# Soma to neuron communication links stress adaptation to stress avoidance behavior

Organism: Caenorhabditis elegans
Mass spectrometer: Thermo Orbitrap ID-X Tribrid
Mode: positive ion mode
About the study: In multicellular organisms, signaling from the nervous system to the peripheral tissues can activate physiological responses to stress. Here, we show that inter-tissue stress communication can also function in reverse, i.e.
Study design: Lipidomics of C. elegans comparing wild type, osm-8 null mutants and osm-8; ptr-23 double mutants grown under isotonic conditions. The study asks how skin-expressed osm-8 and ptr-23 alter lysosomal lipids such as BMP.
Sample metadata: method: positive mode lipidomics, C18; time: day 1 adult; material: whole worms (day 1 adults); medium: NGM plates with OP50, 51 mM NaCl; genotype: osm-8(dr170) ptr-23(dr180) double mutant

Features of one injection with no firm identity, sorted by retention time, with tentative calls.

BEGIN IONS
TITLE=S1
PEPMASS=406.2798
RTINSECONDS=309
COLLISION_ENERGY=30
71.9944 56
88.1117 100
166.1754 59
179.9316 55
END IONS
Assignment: Tentative composition C20H40NO7+. This scan alone may not settle the call. Some main peaks are unassigned, so the spectrum may be mixed. The spectrum may be mixed.

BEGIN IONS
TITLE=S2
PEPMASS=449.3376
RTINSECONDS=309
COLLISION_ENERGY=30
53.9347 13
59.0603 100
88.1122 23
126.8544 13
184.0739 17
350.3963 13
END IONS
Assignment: Tentative composition C26H45N2O4+. This scan alone may not settle the call.
Annotated peaks: 88.1122 = C5H14N+; 59.0603 = C2H7N2+

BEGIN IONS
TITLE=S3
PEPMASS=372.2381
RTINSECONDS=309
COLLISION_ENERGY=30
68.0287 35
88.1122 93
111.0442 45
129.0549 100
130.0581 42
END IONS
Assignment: Tentative composition C19H34NO6+. The spectrum may be mixed.
Ranked candidates for C19H33NO6 [M+H]+: CC=C(C)C(=O)OC1C(O)C(C)OC(OC(C)CC2CCCN2C)C1O (10%); something else (90%)
Annotated peaks: 129.0549 = C6H9O3+; 111.0442 = C6H7O2+; 88.1122 = C5H14N+

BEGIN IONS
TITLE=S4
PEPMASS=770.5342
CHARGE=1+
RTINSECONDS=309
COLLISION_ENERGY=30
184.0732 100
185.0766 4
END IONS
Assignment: A weak lead: PC 34:4;O, C42H76NO9P, [M+H]+.
Annotated peaks: 184.0732 = C5H15NO4P+

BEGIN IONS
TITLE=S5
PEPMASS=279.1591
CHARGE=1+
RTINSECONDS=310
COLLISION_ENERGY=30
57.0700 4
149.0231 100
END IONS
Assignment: Tentatively Dibutyl phthalate, CCCCOC(=O)c1ccccc1C(=O)OCCCC or a related isomer (C16H22O4, [M+H]+).
Ranked candidates for C16H22O4 [M+H]+: Dibutyl phthalate, CCCCOC(=O)c1ccccc1C(=O)OCCCC (43%); Diisobutyl phthalate, CC(C)COC(=O)c1ccccc1C(=O)OCC(C)C (11%); Octyl hydrogen phthalate, CCCCCCCCOC(=O)c1ccccc1C(=O)O (8%); something else (38%)
Annotated peaks: 149.0231 = C8H5O3+; 57.0700 = C4H9+

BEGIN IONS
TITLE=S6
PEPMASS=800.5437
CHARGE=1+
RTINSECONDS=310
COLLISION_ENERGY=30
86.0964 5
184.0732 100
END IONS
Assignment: Likely formula C43H78NO10P ([M+H]+, ion C43H79NO10P+). Class: Glycerophospholipids.
Annotated peaks: 184.0732 = C5H15NO4P+; 86.0964 = C5H12N+

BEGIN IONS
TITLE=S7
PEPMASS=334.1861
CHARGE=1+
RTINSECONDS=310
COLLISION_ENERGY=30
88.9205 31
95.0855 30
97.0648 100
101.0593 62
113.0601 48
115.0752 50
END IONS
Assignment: Likely formula C15H24O7 ([M+NH4]+, ion C15H28NO7+).
Annotated peaks: 115.0752 = C6H11O2+; 113.0601 = C6H9O2+; 101.0593 = C5H9O2+; 97.0648 = C6H9O+; 95.0855 = C7H11+

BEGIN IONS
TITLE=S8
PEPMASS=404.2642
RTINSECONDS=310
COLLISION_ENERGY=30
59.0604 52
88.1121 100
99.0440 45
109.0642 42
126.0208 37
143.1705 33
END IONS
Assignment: Tentative composition C20H38NO7+. This scan alone may not settle the call.
Annotated peaks: 109.0642 = C7H9O+; 99.0440 = C5H7O2+; 88.1121 = C5H14N+
